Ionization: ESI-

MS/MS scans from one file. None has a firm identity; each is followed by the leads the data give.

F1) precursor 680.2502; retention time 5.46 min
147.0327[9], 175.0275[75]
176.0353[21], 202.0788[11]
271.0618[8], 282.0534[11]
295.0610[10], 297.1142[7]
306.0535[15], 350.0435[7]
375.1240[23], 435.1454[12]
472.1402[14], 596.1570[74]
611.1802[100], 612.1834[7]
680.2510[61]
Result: Candidate ion formulas, none certain: C39H38NO10-, score 0.71. If right, neutral C39H39NO10, [M-H]-. Under C39H38NO10-: peaks explained: 596.1570 C33H26NO10-, 375.1240 C23H19O5-.

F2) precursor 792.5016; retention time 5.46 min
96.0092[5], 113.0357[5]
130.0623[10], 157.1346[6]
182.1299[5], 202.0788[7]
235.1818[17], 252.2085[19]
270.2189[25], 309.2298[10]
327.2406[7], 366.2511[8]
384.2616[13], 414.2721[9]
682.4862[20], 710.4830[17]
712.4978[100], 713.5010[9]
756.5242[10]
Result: C37H71ClN7O9-; most likely C37H71N7O9 as [M+Cl]-. No structure assigned. Another ion of the same compound would help confirm this. Estimated probability 0.76.

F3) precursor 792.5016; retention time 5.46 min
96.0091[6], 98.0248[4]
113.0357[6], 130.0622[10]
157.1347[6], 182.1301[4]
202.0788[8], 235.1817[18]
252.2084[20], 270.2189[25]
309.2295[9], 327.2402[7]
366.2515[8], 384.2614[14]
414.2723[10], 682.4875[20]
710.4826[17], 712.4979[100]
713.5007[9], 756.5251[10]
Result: C37H71ClN7O9-; most likely C37H71N7O9 as [M+Cl]-. No structure assigned. Another ion of the same compound would help confirm this. Estimated probability 0.76.

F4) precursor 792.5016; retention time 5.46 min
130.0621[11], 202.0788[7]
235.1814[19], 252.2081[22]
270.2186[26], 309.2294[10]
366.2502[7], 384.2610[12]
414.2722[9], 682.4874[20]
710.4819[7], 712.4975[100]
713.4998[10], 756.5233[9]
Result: C37H71ClN7O9-; most likely C37H71N7O9 as [M+Cl]-. No structure assigned. Another ion of the same compound would help confirm this. Estimated probability 0.74.

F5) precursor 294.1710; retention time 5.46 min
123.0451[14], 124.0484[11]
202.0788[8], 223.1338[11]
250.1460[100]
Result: Fragment formulas: 223.1338 C13H19O3-, 123.0451 C7H7O2-. C16H24NO4-; most likely C16H25NO4 as [M-H]-. No structure assigned.

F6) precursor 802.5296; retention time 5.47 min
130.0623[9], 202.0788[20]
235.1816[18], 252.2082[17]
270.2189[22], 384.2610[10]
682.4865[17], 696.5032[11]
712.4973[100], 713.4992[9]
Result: Tentative composition C38H72N7O11-. A better scan would help confirm this. Estimated probability 0.87.

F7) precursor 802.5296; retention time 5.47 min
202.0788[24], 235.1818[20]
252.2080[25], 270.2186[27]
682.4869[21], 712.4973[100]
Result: Tentative composition C38H72N7O11-. A better scan would help confirm this. Estimated probability 0.87.

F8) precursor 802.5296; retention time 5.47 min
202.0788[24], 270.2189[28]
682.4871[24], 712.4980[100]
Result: Tentative composition C38H72N7O11-. A better scan would help confirm this. Estimated probability 0.87.

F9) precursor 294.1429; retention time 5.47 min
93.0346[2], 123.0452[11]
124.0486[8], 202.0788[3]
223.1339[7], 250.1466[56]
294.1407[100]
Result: Composition C16H21O5-; not identified further. The selected precursor is its M+1 isotope peak.

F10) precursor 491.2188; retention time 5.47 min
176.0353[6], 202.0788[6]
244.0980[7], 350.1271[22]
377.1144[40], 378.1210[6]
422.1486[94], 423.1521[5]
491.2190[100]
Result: Candidate ion formulas, none certain: C28H31N2O6-, score 0.84. If right, neutral C28H32N2O6, [M-H]-. Under C28H31N2O6-: fragments: 377.1144 C21H17N2O5-, 244.0980 C14H14NO3-, 176.0353 C9H6NO3-.

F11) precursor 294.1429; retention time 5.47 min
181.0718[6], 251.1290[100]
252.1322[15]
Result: C16H21O5-; most likely C16H22O5 as [M-H]-. No structure assigned. The selected precursor is its M+1 isotope peak. Estimated probability 0.92.

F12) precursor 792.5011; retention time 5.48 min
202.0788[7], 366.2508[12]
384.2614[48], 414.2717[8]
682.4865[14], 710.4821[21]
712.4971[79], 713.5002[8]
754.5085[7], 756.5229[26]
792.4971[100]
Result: Losses from the precursor: HCl to 756.5229. C37H71ClN7O9-; most likely C37H71N7O9 as [M+Cl]-. No structure assigned. Another ion of the same compound would help confirm this. Estimated probability 0.79.

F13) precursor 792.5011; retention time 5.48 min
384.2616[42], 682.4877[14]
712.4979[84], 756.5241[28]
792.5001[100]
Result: Losses from the precursor: HCl to 756.5241. C37H71ClN7O9-; most likely C37H71N7O9 as [M+Cl]-. No structure assigned. Another ion of the same compound would help confirm this. Estimated probability 0.82.

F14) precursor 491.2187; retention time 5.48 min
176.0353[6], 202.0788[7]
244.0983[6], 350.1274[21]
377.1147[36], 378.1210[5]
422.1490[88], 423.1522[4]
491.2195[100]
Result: Candidate ion formulas, none certain: C28H31N2O6-, score 0.85. If right, neutral C28H32N2O6, [M-H]-.

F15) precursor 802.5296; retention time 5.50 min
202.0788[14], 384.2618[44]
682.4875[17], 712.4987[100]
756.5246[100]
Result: Losses from the precursor: CH2O2 to 756.5246. Tentative composition C38H72N7O11-. Estimated probability 0.89.

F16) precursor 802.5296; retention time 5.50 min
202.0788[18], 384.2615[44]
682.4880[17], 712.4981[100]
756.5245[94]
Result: Losses from the precursor: CH2O2 to 756.5245. Tentative composition C38H72N7O11-. Estimated probability 0.89.
